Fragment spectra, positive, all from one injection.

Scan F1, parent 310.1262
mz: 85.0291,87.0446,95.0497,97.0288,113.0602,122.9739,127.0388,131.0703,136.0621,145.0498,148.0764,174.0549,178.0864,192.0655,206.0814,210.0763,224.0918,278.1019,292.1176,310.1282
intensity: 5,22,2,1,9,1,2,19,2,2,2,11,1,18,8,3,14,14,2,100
Ion formula probably C15H20NO6+. RT 1.4 min.
Peak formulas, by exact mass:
  85.0291 C4H5O2+
  87.0446 C4H7O2+
  95.0497 C6H7O+
  97.0288 C5H5O2+
  113.0602 C6H9O2+
  127.0388 C6H7O3+
  131.0703 C6H11O3+
  145.0498 C6H9O4+
  148.0764 C9H10NO+
  174.0549 C10H8NO2+
  178.0864 C10H12NO2+
  192.0655 C10H10NO3+
  206.0814 C11H12NO3+
  210.0763 C10H12NO4+
  224.0918 C11H14NO4+ loss of C4H6O2
  310.1282 C15H20NO6+ precursor

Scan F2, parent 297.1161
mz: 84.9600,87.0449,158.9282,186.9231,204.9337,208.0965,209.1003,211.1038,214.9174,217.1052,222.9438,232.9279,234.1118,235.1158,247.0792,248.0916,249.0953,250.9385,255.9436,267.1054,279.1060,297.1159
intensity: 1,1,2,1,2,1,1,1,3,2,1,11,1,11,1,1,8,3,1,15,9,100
Ion formula C14H18NO6+; adduct and structure open. The selected precursor is its M+1 isotope peak. RT 1.4 min.

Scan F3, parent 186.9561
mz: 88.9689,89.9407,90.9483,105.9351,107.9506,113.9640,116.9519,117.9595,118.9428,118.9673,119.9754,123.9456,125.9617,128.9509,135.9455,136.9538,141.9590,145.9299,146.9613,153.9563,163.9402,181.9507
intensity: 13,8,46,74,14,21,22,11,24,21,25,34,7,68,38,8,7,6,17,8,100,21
Reads as inorganic or metal-containing ion. RT 1.4 min.

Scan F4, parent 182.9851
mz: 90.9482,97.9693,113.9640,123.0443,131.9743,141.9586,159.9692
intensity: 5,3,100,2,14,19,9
Reads as inorganic or metal-containing ion. RT 1.4 min.

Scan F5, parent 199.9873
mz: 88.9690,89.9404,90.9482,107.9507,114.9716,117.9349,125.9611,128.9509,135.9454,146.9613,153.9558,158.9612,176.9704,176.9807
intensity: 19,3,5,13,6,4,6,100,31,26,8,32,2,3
Reads as inorganic or metal-containing ion. RT 1.3 min.

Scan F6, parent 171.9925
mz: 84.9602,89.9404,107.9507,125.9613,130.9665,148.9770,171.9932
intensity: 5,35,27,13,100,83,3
Reads as inorganic or metal-containing ion. RT 1.4 min.

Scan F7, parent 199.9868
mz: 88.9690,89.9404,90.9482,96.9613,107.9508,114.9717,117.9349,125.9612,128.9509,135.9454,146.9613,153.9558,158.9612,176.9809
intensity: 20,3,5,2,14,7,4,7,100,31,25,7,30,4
Reads as inorganic or metal-containing ion. RT 1.4 min.

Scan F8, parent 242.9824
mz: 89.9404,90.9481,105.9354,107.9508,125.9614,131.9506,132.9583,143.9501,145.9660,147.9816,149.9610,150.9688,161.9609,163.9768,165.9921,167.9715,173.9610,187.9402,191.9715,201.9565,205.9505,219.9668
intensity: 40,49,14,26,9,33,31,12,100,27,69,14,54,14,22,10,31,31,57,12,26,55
Reads as inorganic or metal-containing ion. RT 1.5 min.

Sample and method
Source: Stachytarpheta cayennensis
MS platform: Q Exactive
Method: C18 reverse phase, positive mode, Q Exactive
Latitude and longitude as deposited: 21.64 N, 158.05 W
Extract: methanol-water (4:1)
Material: plant
Study: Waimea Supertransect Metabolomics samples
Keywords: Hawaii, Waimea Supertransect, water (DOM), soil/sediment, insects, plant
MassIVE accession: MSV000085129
